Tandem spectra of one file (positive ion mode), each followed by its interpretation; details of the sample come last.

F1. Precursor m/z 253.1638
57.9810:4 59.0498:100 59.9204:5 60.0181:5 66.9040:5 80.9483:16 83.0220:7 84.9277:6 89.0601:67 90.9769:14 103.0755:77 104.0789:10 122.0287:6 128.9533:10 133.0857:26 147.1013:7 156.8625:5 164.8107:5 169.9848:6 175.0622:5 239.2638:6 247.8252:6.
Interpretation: Tentative composition C11H25O6+. This spectrum alone may not be enough to confirm it. Observed at 2.1 min.
Candidates for C11H24O6 [M+H]+, with the chance of each: 2,5,8,11,14-Pentaoxahexadecan-16-ol, COCCOCCOCCOCCOCCO (0.50); other (0.50)
Peaks: 147.1013 C7H15O3+; 133.0857 C6H13O3+; 103.0755 C5H11O2+; 89.0601 C4H9O2+; 59.0498 C3H7O+

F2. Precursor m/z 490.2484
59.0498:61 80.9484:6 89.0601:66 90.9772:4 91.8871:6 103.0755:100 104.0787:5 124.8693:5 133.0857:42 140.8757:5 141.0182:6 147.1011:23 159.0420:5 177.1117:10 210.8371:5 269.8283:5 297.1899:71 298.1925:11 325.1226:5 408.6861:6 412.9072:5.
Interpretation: Tentative composition C19H40NO13+. Class: Organooxygen compounds. Observed at 2.3 min.
Peaks: 297.1899 C13H29O7+; 177.1117 C8H17O4+; 147.1011 C7H15O3+; 141.0182 C6H5O4+; 133.0857 C6H13O3+; 103.0755 C5H11O2+; 89.0601 C4H9O2+; 59.0498 C3H7O+

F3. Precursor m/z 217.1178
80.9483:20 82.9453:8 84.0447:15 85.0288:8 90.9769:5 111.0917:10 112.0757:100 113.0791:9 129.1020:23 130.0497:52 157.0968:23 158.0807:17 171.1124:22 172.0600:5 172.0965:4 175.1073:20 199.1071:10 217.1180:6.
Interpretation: [M+H]+ of C9H16N2O4; best candidate, uncertain: N-acetyltheanine, CCNC(=O)CCC(NC(C)=O)C(=O)O. Class: Carboxylic acids and derivatives. Observed at 0.4 min.
Candidates for C9H16N2O4 [M+H]+, with the chance of each: N-acetyltheanine, CCNC(=O)CCC(NC(C)=O)C(=O)O (0.51); other (0.49)
Peaks: 217.1180 C9H17N2O4+ (precursor); 199.1071 C9H15N2O3+; 175.1073 C7H15N2O3+; 172.0965 C8H14NO3+; 172.0600 C7H10NO4+; 171.1124 C8H15N2O2+; 158.0807 C7H12NO3+; 157.0968 C7H13N2O2+; 130.0497 C5H8NO3+; 129.1020 C6H13N2O+; 112.0757 C6H10NO+; 111.0917 C6H11N2+; 85.0288 C4H5O2+; 84.0447 C4H6NO+

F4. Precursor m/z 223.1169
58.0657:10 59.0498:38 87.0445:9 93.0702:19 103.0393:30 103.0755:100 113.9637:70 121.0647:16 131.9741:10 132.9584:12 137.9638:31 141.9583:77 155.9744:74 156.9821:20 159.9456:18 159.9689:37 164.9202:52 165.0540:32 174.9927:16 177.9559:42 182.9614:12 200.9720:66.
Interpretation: Tentative composition C9H19O6+. Much of the strong signal is not assigned to this ion. Observed at 1.4 min.

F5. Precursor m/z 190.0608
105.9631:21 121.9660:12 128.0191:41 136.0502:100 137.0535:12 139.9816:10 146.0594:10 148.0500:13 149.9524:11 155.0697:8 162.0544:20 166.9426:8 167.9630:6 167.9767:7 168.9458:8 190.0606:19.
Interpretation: Tentative composition C9H8N3O2+. Observed at 1.4 min.

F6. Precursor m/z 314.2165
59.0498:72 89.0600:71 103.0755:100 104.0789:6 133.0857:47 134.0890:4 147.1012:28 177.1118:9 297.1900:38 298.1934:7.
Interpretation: [M+NH4]+ of C13H28O7, probably hexaethylene glycol monomethyl ether, COCCOCCOCCOCCOCCOCCO. Class: Organooxygen compounds. Observed at 2.4 min.
Candidates for C13H28O7 [M+NH4]+, with the chance of each: hexaethylene glycol monomethyl ether, COCCOCCOCCOCCOCCOCCO (0.78); other (0.22)
Peaks: 297.1900 C13H29O7+; 147.1012 C7H15O3+; 133.0857 C6H13O3+; 103.0755 C5H11O2+; 89.0600 C4H9O2+; 59.0498 C3H7O+

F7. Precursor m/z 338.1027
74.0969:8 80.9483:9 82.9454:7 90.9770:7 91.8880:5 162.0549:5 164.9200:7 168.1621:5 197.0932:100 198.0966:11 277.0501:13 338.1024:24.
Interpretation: Tentative composition C14H21NNaO5S+. Observed at 2.2 min.
Peaks: 338.1024 C14H21NNaO5S+ (precursor); 277.0501 C12H14NaO4S+; 197.0932 C12H14NaO+; 162.0549 C9H8NO2+; 74.0969 C4H12N+

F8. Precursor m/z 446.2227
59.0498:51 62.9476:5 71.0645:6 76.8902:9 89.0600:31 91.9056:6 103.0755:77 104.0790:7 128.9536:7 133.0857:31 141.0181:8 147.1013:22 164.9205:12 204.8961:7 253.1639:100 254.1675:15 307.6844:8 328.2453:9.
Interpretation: Fragments with one fitting formula: 147.1013 C7H15O3+, 141.0181 C6H5O4+, 133.0857 C6H13O3+, 103.0755 C5H11O2+, 89.0600 C4H9O2+. No confident formula. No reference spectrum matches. Observed at 2.1 min.

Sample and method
Source: Homo sapiens
MS platform: Q Exactive
Study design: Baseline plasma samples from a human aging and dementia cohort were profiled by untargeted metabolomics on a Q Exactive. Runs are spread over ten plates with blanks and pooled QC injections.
Material: blood plasma
Project: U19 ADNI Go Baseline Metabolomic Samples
